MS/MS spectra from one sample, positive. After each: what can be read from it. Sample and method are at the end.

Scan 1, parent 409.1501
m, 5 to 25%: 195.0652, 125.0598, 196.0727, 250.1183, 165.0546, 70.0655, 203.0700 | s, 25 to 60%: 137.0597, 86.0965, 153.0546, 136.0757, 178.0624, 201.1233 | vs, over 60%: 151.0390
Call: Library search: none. Formula candidates: C21H21N4O5+ (score 0.37, explains 100%). Low-mass fragments fit 153.0546 C8H9O3+, 136.0757 C8H10NO+, 125.0598 C7H9O2+, 86.0965 C5H12N+, 70.0655 C4H8N+. Possible markers: 136.0757 (tyrosine immonium), 86.0965 (leucine or isoleucine immonium), 70.0655 (proline immonium). Retention time: 1.9 min.

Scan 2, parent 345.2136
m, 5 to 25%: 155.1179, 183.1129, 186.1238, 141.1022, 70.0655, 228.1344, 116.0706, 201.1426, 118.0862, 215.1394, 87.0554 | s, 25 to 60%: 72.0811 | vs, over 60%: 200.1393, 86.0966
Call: Tentatively Asn-Ile-Val, CCC(C)C(NC(=O)C(N)CC(N)=O)C(=O)NC(C(=O)O)C(C)C or a related isomer (C15H28N4O5, [M+H]+). Confidence 0.52. Retention time: 1.6 min.
Annotated peaks: 70.0655 C4H8N+; 72.0811 C4H10N+; 86.0966 C5H12N+; 87.0554 C3H7N2O+; 116.0706 C5H10NO2+; 118.0862 C5H12NO2+; 141.1022 C7H13N2O+; 155.1179 C8H15N2O+; 183.1129 C9H15N2O2+; 186.1238 C8H16N3O2+; 200.1393 C9H18N3O2+; 215.1394 C10H19N2O3+; 228.1344 C10H18N3O3+
Candidates for C15H28N4O5 [M+H]+, with the chance of each: Asn-Ile-Val, CCC(C)C(NC(=O)C(N)CC(N)=O)C(=O)NC(C(=O)O)C(C)C 29%; Asn-Leu-Val, CC(C)CC(NC(=O)C(N)CC(N)=O)C(=O)NC(C(=O)O)C(C)C 7%; not listed 64%

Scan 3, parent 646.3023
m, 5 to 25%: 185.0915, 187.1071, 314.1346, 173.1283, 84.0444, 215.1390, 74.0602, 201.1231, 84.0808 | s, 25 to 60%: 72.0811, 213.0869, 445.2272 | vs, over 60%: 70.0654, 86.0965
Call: C26H44N7O12+; most likely C26H43N7O12 as [M+H]+. No structure assigned. Confidence 0.84. Retention time: 1.7 min.
Annotated peaks: 70.0654 C4H8N+; 72.0811 C4H10N+; 74.0602 C3H8NO+; 84.0444 C4H6NO+; 84.0808 C5H10N+; 86.0965 C5H12N+; 173.1283 C8H17N2O2+; 185.0915 C8H13N2O3+; 187.1071 C8H15N2O3+; 201.1231 C9H17N2O3+; 213.0869 C9H13N2O4+; 215.1390 C10H19N2O3+

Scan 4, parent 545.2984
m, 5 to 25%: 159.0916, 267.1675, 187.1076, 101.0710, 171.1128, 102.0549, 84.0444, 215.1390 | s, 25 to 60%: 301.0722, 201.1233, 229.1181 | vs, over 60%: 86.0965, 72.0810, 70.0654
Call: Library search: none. No confident formula. Low-mass fragments fit 159.0916 C10H11N2+, 102.0549 C4H8NO2+, 101.0710 C4H9N2O+, 86.0965 C5H12N+, 84.0444 C4H6NO+, 72.0810 C4H10N+, 70.0654 C4H8N+. Possible markers: 159.0916 (tryptophan immonium), 86.0965 (leucine or isoleucine immonium), 70.0654 (proline immonium). Retention time: 2.0 min.

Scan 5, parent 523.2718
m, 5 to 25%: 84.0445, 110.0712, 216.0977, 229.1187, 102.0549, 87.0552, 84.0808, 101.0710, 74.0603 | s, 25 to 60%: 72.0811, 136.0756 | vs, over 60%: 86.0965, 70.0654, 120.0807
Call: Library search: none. No confident formula. Low-mass fragments fit 102.0549 C4H8NO2+, 101.0710 C4H9N2O+, 87.0552 C3H7N2O+, 86.0965 C5H12N+, 84.0808 C5H10N+, 84.0445 C4H6NO+, 74.0603 C3H8NO+, 72.0811 C4H10N+, 70.0654 C4H8N+. Possible markers: 86.0965 (leucine or isoleucine immonium), 84.0445 (glutamate or glutamine fragment), 70.0654 (proline immonium). Retention time: 1.9 min.

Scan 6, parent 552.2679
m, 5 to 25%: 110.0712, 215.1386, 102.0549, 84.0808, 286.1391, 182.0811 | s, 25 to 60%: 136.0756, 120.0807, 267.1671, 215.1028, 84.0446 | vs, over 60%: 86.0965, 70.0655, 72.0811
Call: Best ion formula, uncertain: C25H38N5O9+. Confidence 0.58. Retention time: 1.9 min.
Annotated peaks: 70.0655 C4H8N+; 72.0811 C4H10N+; 84.0446 C4H6NO+; 84.0808 C5H10N+; 86.0965 C5H12N+; 102.0549 C4H8NO2+; 110.0712 C5H8N3+; 136.0756 C8H10NO+; 182.0811 C9H12NO3+; 215.1028 C9H15N2O4+; 215.1386 C10H19N2O3+; 267.1671 C9H23N4O5+; 286.1391 C12H20N3O5+

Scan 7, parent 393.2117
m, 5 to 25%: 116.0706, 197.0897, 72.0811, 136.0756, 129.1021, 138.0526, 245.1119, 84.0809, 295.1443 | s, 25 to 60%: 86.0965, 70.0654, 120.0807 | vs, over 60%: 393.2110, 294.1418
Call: C17H30N4NaO5+; most likely C17H30N4O5 as [M+Na]+. No structure assigned. Confidence 0.82. Retention time: 1.8 min.
Annotated peaks: 70.0654 C4H8N+; 72.0811 C4H10N+; 84.0809 C5H10N+; 86.0965 C5H12N+; 116.0706 C5H10NO2+; 129.1021 C6H13N2O+; 136.0756 C8H10NO+; 138.0526 C5H9NNaO2+; 197.0897 C7H14N2NaO3+; 294.1418 C12H21N3NaO4+ loss of C5H9NO; 393.2110 C17H30N4NaO5+ precursor

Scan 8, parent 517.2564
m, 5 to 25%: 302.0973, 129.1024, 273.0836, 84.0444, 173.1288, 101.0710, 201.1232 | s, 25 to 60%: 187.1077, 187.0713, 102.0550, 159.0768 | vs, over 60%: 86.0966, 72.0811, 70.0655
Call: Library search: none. No confident formula. Low-mass fragments fit 129.1024 C6H13N2O+, 102.0550 C4H8NO2+, 101.0710 C4H9N2O+, 86.0966 C5H12N+, 84.0444 C4H6NO+, 72.0811 C4H10N+, 70.0655 C4H8N+. Possible markers: 86.0966 (leucine or isoleucine immonium), 84.0444 (glutamate or glutamine fragment), 70.0655 (proline immonium). Retention time: 1.5 min.

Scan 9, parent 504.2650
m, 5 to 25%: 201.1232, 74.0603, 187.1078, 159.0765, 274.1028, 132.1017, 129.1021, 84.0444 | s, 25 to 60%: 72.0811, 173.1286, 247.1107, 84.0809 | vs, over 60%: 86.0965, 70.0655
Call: Best ion formula, uncertain: C21H38N5O9+. This spectrum alone may not be enough to confirm it. Confidence 0.63. Retention time: 1.9 min.
Annotated peaks: 70.0655 C4H8N+; 72.0811 C4H10N+; 74.0603 C3H8NO+; 84.0444 C4H6NO+; 84.0809 C5H10N+; 86.0965 C5H12N+; 129.1021 C6H13N2O+; 132.1017 C6H14NO2+; 159.0765 C6H11N2O3+; 173.1286 C8H17N2O2+; 187.1078 C8H15N2O3+; 201.1232 C9H17N2O3+; 247.1107 C18H15O+; 274.1028 C10H16N3O6+

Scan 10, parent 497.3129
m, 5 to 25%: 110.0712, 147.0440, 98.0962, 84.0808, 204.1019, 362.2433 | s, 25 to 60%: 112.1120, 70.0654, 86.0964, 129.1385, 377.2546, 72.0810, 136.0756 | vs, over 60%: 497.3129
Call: C28H41N4O4+; most likely C28H40N4O4 as [M+H]+. No structure assigned. A better scan would help confirm this. Confidence 0.85. Retention time: 1.7 min.
Annotated peaks: 70.0654 C4H8N+; 72.0810 C4H10N+; 84.0808 C5H10N+; 86.0964 C5H12N+; 98.0962 C6H12N+; 110.0712 C5H8N3+; 112.1120 C7H14N+; 129.1385 C7H17N2+; 136.0756 C8H10NO+; 147.0440 C9H7O2+; 204.1019 C12H14NO2+; 362.2433 C20H32N3O3+; 377.2546 C20H33N4O3+; 497.3129 C28H41N4O4+ precursor
Candidates for C28H40N4O4 [M+H]+, with the chance of each: O=C1CC(c2ccc(O)cc2)NCCCNCCCCN(C(=O)CCc2ccc(O)cc2)CCCN1 (in silico) 16%; not listed 84%

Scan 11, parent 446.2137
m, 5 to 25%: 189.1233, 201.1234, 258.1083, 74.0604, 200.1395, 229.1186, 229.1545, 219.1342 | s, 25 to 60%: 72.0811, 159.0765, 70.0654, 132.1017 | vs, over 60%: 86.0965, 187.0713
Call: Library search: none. Formula candidates: C19H32N3O9+ (score 0.15, explains 100%); C20H36N3O4S2+ (score 0.12, explains 100%). Low-mass fragments fit 159.0765 C6H11N2O3+, 86.0965 C5H12N+, 74.0604 C3H8NO+, 72.0811 C4H10N+, 70.0654 C4H8N+. Possible markers: 86.0965 (leucine or isoleucine immonium), 70.0654 (proline immonium). Retention time: 1.5 min.

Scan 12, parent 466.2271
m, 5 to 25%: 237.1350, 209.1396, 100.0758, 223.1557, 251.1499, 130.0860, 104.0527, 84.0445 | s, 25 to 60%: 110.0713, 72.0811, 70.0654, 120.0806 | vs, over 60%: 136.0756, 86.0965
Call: C19H33N5NaO7+; most likely C19H33N5O7 as [M+Na]+. No structure assigned. Another ion of the same compound would help confirm this. Confidence 0.80. Retention time: 1.7 min.
Annotated peaks: 70.0654 C4H8N+; 72.0811 C4H10N+; 84.0445 C4H6NO+; 86.0965 C5H12N+; 100.0758 C5H10NO+; 110.0713 C5H8N3+; 130.0860 C6H12NO2+; 136.0756 C8H10NO+; 209.1396 C10H17N4O+; 223.1557 C11H19N4O+

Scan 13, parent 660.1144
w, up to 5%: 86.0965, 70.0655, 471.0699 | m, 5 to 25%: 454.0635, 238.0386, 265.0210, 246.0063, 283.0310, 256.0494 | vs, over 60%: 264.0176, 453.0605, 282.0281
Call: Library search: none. Formula candidates: C25H30N3O14S2+ (score 0.10, explains 100%). Retention time: 1.6 min.

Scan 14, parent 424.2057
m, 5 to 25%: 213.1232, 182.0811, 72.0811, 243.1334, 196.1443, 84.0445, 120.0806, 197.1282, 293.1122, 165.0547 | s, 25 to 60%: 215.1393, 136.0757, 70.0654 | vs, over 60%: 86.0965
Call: Tentatively Glu-Leu-Tyr, CC(C)CC(NC(=O)C(N)CCC(=O)O)C(=O)NC(Cc1ccc(O)cc1)C(=O)O or a related isomer (C20H29N3O7, [M+H]+). Class: Polypeptides. Confidence 0.52. Retention time: 1.8 min.
Annotated peaks: 70.0654 C4H8N+; 72.0811 C4H10N+; 84.0445 C4H6NO+; 86.0965 C5H12N+; 136.0757 C8H10NO+; 165.0547 C9H9O3+; 182.0811 C9H12NO3+; 196.1443 C10H18N3O+; 197.1282 C10H17N2O2+; 213.1232 C10H17N2O3+; 215.1393 C10H19N2O3+; 243.1334 C11H19N2O4+; 293.1122 C14H17N2O5+
Candidates for C20H29N3O7 [M+H]+, with the chance of each: Glu-Leu-Tyr, CC(C)CC(NC(=O)C(N)CCC(=O)O)C(=O)NC(Cc1ccc(O)cc1)C(=O)O 7%; Leu-Glu-Tyr, CC(C)CC(N)C(=O)NC(CCC(=O)O)C(=O)NC(Cc1ccc(O)cc1)C(=O)O 5%; Glu-Ile-Tyr, CCC(C)C(NC(=O)C(N)CCC(=O)O)C(=O)NC(Cc1ccc(O)cc1)C(=O)O 4%; Ile-Glu-Tyr, CCC(C)C(N)C(=O)NC(CCC(=O)O)C(=O)NC(Cc1ccc(O)cc1)C(=O)O 3%; not listed 81%

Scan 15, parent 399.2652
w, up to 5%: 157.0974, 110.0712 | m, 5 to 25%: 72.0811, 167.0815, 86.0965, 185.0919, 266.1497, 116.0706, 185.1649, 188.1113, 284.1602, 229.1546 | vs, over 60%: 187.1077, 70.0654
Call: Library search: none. Formula candidates: C24H35N2O3+ (score 0.09, explains 77%). Low-mass fragments fit 167.0815 C8H11N2O2+, 116.0706 C5H10NO2+, 86.0965 C5H12N+, 72.0811 C4H10N+, 70.0654 C4H8N+. Possible markers: 86.0965 (leucine or isoleucine immonium), 70.0654 (proline immonium). Retention time: 1.6 min.

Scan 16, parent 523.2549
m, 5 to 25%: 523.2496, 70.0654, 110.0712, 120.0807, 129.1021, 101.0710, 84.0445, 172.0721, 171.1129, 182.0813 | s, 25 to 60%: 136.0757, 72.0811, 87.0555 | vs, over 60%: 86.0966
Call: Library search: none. No confident formula. Low-mass fragments fit 136.0757 C8H10NO+, 101.0710 C4H9N2O+, 87.0555 C3H7N2O+, 86.0966 C5H12N+, 84.0445 C4H6NO+, 72.0811 C4H10N+, 70.0654 C4H8N+. Possible markers: 136.0757 (tyrosine immonium), 86.0966 (leucine or isoleucine immonium), 70.0654 (proline immonium). Retention time: 1.5 min.

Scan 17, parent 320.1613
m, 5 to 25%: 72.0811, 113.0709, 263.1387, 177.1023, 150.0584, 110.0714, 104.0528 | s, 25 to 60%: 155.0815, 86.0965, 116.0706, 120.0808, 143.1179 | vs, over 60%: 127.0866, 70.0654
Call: Tentatively Gly-Phe-Pro, NCC(=O)NC(Cc1ccccc1)C(=O)N1CCCC1C(=O)O or a related isomer (C16H21N3O4, [M+H]+). Confidence 0.51. Retention time: 1.9 min.
Annotated peaks: 70.0654 C4H8N+; 72.0811 C4H10N+; 86.0965 C5H12N+; 110.0714 C5H8N3+; 113.0709 C5H9N2O+; 116.0706 C5H10NO2+; 127.0866 C6H11N2O+; 143.1179 C7H15N2O+; 155.0815 C7H11N2O2+; 177.1023 C10H13N2O+; 263.1387 C14H19N2O3+ loss of C2H3NO
Candidates for C16H21N3O4 [M+H]+, with the chance of each: Gly-Phe-Pro, NCC(=O)NC(Cc1ccccc1)C(=O)N1CCCC1C(=O)O 34%; Gly-Pro-Phe, NCC(=O)N1CCCC1C(=O)NC(Cc1ccccc1)C(=O)O 15%; not listed 51%

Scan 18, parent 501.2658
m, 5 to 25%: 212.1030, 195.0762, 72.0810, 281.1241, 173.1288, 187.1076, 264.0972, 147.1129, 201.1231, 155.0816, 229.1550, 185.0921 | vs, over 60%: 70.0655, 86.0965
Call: Best ion formula, uncertain: C21H37N6O8+. Another ion of the same compound would help confirm this. Confidence 0.69. Retention time: 1.5 min.
Annotated peaks: 70.0655 C4H8N+; 72.0810 C4H10N+; 86.0965 C5H12N+; 147.1129 C6H15N2O2+; 155.0816 C7H11N2O2+; 173.1288 C8H17N2O2+; 185.0921 C8H13N2O3+; 187.1076 C8H15N2O3+; 195.0762 C9H11N2O3+; 201.1231 C9H17N2O3+; 212.1030 C9H14N3O3+; 229.1550 C11H21N2O3+; 264.0972 C12H14N3O4+

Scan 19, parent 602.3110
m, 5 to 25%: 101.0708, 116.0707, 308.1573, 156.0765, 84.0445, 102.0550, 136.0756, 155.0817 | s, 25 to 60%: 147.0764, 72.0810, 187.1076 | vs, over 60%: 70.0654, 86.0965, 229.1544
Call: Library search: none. No confident formula. Low-mass fragments fit 156.0765 C6H10N3O2+, 147.0764 C5H11N2O3+, 116.0707 C5H10NO2+, 102.0550 C4H8NO2+, 101.0708 C4H9N2O+, 86.0965 C5H12N+, 84.0445 C4H6NO+, 72.0810 C4H10N+, 70.0654 C4H8N+. Possible markers: 86.0965 (leucine or isoleucine immonium), 84.0445 (glutamate or glutamine fragment), 70.0654 (proline immonium). Retention time: 1.7 min.

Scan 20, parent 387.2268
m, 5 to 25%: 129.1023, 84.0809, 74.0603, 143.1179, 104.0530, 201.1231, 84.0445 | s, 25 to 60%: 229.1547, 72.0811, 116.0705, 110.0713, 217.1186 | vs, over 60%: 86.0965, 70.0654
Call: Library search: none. Formula candidates: C22H31N2O4+ (score 0.49, explains 90%). Low-mass fragments fit 143.1179 C7H15N2O+, 129.1023 C6H13N2O+, 116.0705 C5H10NO2+, 86.0965 C5H12N+, 84.0809 C5H10N+, 84.0445 C4H6NO+, 74.0603 C3H8NO+, 72.0811 C4H10N+, 70.0654 C4H8N+. Possible markers: 86.0965 (leucine or isoleucine immonium), 84.0809 (lysine or pipecolate immonium), 70.0654 (proline immonium). Retention time: 1.7 min.

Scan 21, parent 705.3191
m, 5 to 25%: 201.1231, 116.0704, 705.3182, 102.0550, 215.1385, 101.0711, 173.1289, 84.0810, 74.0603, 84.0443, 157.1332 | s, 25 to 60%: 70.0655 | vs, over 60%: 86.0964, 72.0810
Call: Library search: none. No confident formula. Low-mass fragments fit 116.0704 C5H10NO2+, 102.0550 C4H8NO2+, 101.0711 C4H9N2O+, 86.0964 C5H12N+, 84.0810 C5H10N+, 84.0443 C4H6NO+, 74.0603 C3H8NO+, 72.0810 C4H10N+, 70.0655 C4H8N+. Possible markers: 86.0964 (leucine or isoleucine immonium), 70.0655 (proline immonium). Retention time: 1.7 min.

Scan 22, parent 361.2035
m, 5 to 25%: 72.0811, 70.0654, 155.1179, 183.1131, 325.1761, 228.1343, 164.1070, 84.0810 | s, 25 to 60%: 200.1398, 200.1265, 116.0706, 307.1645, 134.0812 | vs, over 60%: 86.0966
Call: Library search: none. No confident formula. Low-mass fragments fit 164.1070 C10H14NO+, 155.1179 C8H15N2O+, 134.0812 C5H12NO3+, 116.0706 C5H10NO2+, 86.0966 C5H12N+, 84.0810 C5H10N+, 72.0811 C4H10N+, 70.0654 C4H8N+. Possible markers: 86.0966 (leucine or isoleucine immonium), 70.0654 (proline immonium). Retention time: 1.5 min.

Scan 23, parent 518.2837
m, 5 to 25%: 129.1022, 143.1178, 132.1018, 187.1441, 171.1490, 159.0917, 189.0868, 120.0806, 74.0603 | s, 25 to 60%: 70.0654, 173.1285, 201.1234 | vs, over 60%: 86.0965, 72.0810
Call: Best ion formula, uncertain: C22H40N5O9+. A better scan would help confirm this. Confidence 0.67. Retention time: 1.9 min.
Annotated peaks: 70.0654 C4H8N+; 72.0810 C4H10N+; 74.0603 C3H8NO+; 86.0965 C5H12N+; 129.1022 C6H13N2O+; 132.1018 C6H14NO2+; 143.1178 C7H15N2O+; 159.0917 C10H11N2+; 171.1490 C9H19N2O+; 173.1285 C8H17N2O2+; 187.1441 C9H19N2O2+; 189.0868 C7H13N2O4+; 201.1234 C9H17N2O3+

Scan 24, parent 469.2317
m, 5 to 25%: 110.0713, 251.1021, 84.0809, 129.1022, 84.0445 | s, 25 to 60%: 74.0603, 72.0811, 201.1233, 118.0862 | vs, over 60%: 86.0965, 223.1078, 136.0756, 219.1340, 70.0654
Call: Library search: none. Formula candidates: C26H33N2O6+ (score 0.48, explains 96%). Low-mass fragments fit 118.0862 C5H12NO2+, 86.0965 C5H12N+, 84.0809 C5H10N+, 84.0445 C4H6NO+, 74.0603 C3H8NO+, 72.0811 C4H10N+, 70.0654 C4H8N+. Possible markers: 86.0965 (leucine or isoleucine immonium), 84.0809 (lysine or pipecolate immonium), 84.0445 (glutamate or glutamine fragment). Retention time: 1.8 min.

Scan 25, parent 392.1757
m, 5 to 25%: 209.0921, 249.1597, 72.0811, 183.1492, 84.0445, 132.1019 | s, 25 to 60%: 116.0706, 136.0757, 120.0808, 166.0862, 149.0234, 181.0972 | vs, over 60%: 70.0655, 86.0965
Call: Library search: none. No confident formula. Low-mass fragments fit 136.0757 C8H10NO+, 132.1019 C6H14NO2+, 116.0706 C5H10NO2+, 86.0965 C5H12N+, 84.0445 C4H6NO+, 72.0811 C4H10N+, 70.0655 C4H8N+. Possible markers: 136.0757 (tyrosine immonium), 86.0965 (leucine or isoleucine immonium), 70.0655 (proline immonium). Retention time: 1.9 min.

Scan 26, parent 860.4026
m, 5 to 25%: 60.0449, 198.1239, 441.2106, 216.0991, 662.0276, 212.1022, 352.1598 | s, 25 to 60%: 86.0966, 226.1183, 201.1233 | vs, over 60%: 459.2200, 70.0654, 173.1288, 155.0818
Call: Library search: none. No confident formula. Low-mass fragments fit 86.0966 C5H12N+, 70.0654 C4H8N+, 60.0449 C2H6NO+. Possible markers: 86.0966 (leucine or isoleucine immonium), 70.0654 (proline immonium). Retention time: 1.6 min.

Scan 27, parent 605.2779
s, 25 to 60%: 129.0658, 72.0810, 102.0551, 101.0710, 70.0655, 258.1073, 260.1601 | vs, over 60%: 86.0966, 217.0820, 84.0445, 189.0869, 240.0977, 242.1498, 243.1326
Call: C24H41N6O12+; most likely C24H40N6O12 as [M+H]+. No structure assigned. A better scan would help confirm this. Confidence 0.74. Retention time: 1.5 min.
Annotated peaks: 70.0655 C4H8N+; 72.0810 C4H10N+; 84.0445 C4H6NO+; 86.0966 C5H12N+; 101.0710 C4H9N2O+; 102.0551 C4H8NO2+; 129.0658 C5H9N2O2+; 189.0869 C7H13N2O4+; 240.0977 C10H14N3O4+; 242.1498 C11H20N3O3+; 258.1073 C10H16N3O5+; 260.1601 C11H22N3O4+

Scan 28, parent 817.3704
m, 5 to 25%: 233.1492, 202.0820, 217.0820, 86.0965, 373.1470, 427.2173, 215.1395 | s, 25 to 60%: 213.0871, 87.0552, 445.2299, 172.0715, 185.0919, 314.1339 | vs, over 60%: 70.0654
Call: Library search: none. No confident formula. Low-mass fragments fit 87.0552 C3H7N2O+, 86.0965 C5H12N+, 70.0654 C4H8N+. Possible markers: 86.0965 (leucine or isoleucine immonium), 70.0654 (proline immonium). Retention time: 1.8 min.

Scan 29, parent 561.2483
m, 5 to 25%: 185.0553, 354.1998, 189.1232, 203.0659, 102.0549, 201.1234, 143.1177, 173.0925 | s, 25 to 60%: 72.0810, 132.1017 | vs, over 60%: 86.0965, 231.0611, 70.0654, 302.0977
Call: C22H37N6O11+; most likely C22H36N6O11 as [M+H]+. No structure assigned. Confidence 0.86. Retention time: 1.7 min.
Annotated peaks: 70.0654 C4H8N+; 72.0810 C4H10N+; 86.0965 C5H12N+; 102.0549 C4H8NO2+; 132.1017 C6H14NO2+; 143.1177 C7H15N2O+; 173.0925 C7H13N2O3+; 185.0553 C7H9N2O4+; 189.1232 C8H17N2O3+; 201.1234 C9H17N2O3+; 203.0659 C7H11N2O5+; 302.0977 C11H16N3O7+

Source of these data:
Species: Mus musculus
Instrument: Q Exactive
Preparation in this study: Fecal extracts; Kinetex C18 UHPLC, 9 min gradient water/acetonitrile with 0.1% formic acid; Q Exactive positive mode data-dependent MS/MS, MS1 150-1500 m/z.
Material: feces
Method: C18 UHPLC, Q Exactive, positive mode
Strain: C57BL/6N
Title: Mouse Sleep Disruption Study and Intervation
Keywords: Sleep Disruption
